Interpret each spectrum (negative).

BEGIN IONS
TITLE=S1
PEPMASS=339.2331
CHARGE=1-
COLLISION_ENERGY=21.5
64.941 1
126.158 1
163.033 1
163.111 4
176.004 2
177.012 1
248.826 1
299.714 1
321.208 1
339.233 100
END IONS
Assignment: Composition C23H31O2-; not identified further. It comes off at 801 s.

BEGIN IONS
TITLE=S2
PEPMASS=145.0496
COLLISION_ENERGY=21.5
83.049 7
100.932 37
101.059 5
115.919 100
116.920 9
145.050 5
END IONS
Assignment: Likely inorganic or metal-containing ion. The spectrum may be mixed. It comes off at 797 s.

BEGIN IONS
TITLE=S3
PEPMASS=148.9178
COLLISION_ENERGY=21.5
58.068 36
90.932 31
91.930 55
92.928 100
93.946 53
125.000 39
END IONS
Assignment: Likely inorganic or metal-containing ion. This scan alone may not settle the call. It comes off at 803 s.

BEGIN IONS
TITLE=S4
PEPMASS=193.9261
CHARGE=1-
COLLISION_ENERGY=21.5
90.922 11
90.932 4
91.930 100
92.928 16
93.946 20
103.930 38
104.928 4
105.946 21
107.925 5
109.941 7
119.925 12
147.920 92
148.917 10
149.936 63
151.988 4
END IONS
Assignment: Likely inorganic or metal-containing ion. It comes off at 802 s.

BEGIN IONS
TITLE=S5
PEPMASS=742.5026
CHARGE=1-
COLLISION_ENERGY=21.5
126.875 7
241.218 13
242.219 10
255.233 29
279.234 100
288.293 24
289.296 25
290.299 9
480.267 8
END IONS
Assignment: Likely formula C40H74NO9P ([M-H]-, ion C40H73NO9P-). Likely class: Glycerophospholipids. This scan alone may not settle the call. It comes off at 803 s.
Possible structures for C40H74NO9P [M-H]- (probability): CCCCCC=CCC=CCCCCCCCC(=O)OC(COC(=O)CCCCCCCCCCCCCCC)COP(=O)(O)OCCNC=O (in silico) (0.11); not listed (0.89)
Peak formulas, by exact mass: 241.218: C15H29O2-; 255.233: C16H31O2-; 279.234: C18H31O2-

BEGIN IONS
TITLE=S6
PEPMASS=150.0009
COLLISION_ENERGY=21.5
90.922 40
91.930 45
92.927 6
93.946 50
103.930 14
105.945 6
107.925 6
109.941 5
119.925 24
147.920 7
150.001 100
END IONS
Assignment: Likely inorganic or metal-containing ion. The spectrum may be mixed. It comes off at 799 s.

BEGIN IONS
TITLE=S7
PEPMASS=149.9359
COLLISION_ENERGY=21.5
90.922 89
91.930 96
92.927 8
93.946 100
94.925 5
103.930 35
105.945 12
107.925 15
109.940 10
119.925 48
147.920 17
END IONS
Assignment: Likely inorganic or metal-containing ion. It comes off at 803 s.

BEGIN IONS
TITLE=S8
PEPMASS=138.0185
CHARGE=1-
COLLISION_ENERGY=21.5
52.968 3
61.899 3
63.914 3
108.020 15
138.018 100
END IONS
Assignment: Likely inorganic or metal-containing ion. This scan alone may not settle the call. It comes off at 797 s.

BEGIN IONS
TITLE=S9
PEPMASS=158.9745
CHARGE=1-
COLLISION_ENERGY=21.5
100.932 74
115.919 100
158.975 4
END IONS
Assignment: Likely inorganic or metal-containing ion. It comes off at 802 s.

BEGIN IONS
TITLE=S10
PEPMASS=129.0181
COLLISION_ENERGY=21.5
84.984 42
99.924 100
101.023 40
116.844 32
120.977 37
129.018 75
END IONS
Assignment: Likely inorganic or metal-containing ion. The spectrum may be mixed. It comes off at 800 s.

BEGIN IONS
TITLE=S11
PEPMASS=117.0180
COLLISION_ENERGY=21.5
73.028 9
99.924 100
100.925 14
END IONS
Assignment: Likely inorganic or metal-containing ion. The spectrum may be mixed. It comes off at 798 s.

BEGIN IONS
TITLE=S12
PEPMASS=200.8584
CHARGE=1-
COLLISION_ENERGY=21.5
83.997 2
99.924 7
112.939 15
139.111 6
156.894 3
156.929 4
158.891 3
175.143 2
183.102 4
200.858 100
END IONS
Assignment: Likely inorganic or metal-containing ion. The spectrum may be mixed. It comes off at 802 s.

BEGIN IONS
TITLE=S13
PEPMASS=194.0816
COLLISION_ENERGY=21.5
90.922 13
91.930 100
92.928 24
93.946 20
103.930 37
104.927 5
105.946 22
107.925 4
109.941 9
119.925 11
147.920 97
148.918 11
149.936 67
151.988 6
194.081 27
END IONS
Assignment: Likely inorganic or metal-containing ion. The spectrum may be mixed. It comes off at 801 s.

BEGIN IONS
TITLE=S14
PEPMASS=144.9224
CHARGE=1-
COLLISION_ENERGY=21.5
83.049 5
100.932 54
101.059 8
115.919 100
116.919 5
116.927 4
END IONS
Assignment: Likely inorganic or metal-containing ion. It comes off at 802 s.

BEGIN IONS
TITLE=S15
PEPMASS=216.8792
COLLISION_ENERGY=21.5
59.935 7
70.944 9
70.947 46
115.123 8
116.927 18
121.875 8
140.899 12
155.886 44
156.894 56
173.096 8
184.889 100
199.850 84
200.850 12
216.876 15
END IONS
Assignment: Likely inorganic or metal-containing ion. The spectrum may be mixed. It comes off at 800 s.

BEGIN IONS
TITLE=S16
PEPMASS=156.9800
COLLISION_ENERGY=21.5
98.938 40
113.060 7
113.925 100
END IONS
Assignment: Likely inorganic or metal-containing ion. It comes off at 804 s.

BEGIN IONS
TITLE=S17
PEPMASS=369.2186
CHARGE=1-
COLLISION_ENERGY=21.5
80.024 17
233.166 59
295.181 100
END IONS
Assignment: Ion formula probably C22H29N2O3-. It comes off at 801 s.
Peak formulas, by exact mass: 233.166: C14H21N2O-; 295.181: C19H23N2O-

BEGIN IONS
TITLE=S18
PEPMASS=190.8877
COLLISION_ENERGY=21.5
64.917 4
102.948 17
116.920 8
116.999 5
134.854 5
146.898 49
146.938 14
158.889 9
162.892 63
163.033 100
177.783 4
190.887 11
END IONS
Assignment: Likely inorganic or metal-containing ion. The spectrum may be mixed. It comes off at 803 s.

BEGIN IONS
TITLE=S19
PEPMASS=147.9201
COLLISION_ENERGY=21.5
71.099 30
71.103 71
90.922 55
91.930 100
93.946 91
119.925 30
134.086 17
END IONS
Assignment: Likely inorganic or metal-containing ion. It comes off at 798 s.

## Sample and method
Sample origin: Solanum lycopersicum
MS platform: Thermo Q Exactive Plus Orbitrap
Study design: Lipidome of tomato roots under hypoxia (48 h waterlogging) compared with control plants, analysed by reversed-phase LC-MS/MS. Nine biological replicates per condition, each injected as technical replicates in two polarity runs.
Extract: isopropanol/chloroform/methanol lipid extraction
Strain: Moneymaker
Method: C30 reversed phase, negative mode
Treatment: control (no waterlogging)
Material: roots
Project: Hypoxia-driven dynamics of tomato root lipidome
